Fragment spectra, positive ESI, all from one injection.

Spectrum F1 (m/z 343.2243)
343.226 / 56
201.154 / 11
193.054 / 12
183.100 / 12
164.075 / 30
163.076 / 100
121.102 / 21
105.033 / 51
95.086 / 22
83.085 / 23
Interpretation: Small ions: 95.086 C7H11+, 83.085 C6H11+. Ranked ion formulas (unconfirmed): C20H32NaO3+ (score 0.22, explains 60%). Elutes at 5.2 min.

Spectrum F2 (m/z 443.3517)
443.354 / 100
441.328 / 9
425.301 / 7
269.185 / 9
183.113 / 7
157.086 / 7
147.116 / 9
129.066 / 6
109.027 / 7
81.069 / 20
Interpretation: Fragments: 157.086 C8H13O3+, 147.116 C11H15+, 81.069 C6H9+. Best ion formula, uncertain: C29H47O3+. Elutes at 6.7 min.

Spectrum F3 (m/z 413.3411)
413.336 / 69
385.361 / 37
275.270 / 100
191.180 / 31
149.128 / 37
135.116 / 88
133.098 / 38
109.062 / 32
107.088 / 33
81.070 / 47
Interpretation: Small ions: 135.116 C10H15+, 81.070 C6H9+. Elutes at 7.6 min.

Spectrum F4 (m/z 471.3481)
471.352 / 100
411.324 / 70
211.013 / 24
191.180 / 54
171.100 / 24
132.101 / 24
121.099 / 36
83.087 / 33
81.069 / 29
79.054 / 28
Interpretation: Losses from the precursor: C2H4O2 to 411.324. Small ions: 81.069 C6H9+, 79.054 C6H7+. Elutes at 6.8 min.

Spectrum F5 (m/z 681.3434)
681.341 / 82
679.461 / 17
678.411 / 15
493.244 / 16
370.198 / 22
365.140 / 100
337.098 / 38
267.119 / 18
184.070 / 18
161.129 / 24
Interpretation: Unknown. Elutes at 4.6 min.

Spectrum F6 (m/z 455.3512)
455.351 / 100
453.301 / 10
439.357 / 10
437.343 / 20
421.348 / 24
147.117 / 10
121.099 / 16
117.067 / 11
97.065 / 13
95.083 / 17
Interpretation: Main product ions: 437.343 C30H45O2+, 97.065 C6H9O+. Ion formula C30H47O3+; adduct and structure open. Elutes at 6.8 min.

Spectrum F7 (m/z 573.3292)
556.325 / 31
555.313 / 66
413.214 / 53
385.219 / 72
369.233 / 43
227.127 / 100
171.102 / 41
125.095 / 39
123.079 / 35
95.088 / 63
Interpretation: No confident match or formula. Elutes at 4.3 min.

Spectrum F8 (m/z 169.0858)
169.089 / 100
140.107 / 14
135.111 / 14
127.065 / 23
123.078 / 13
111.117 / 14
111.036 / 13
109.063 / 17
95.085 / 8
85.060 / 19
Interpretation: Losses from the precursor: C2H2O3 to 95.085. Small ions: 95.085 C7H11+. Elutes at 8.8 min.

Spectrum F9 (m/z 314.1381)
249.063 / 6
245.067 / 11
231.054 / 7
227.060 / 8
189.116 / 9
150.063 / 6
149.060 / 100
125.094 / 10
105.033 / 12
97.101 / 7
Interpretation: Fragment formulas: 149.060 C9H9O2+, 105.033 C7H5O+. Best ion formula, uncertain: C18H20NO4+. Elutes at 4.3 min.

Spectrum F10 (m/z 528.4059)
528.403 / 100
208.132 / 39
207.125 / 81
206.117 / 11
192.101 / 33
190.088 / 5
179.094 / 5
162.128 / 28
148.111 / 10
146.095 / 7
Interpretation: Fragments: 208.132 C12H18NO2+, 206.117 C12H16NO2+, 192.101 C11H14NO2+, 162.128 C11H16N+. Best ion formula, uncertain: C33H54NO4+. Elutes at 5.1 min.

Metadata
Organism: Homo sapiens
Acquired on: maXis
Extract: 90% EtOH
Treatment: antibiotic use within <1 month
Material: stool
Clinical group: vaginal birth
Data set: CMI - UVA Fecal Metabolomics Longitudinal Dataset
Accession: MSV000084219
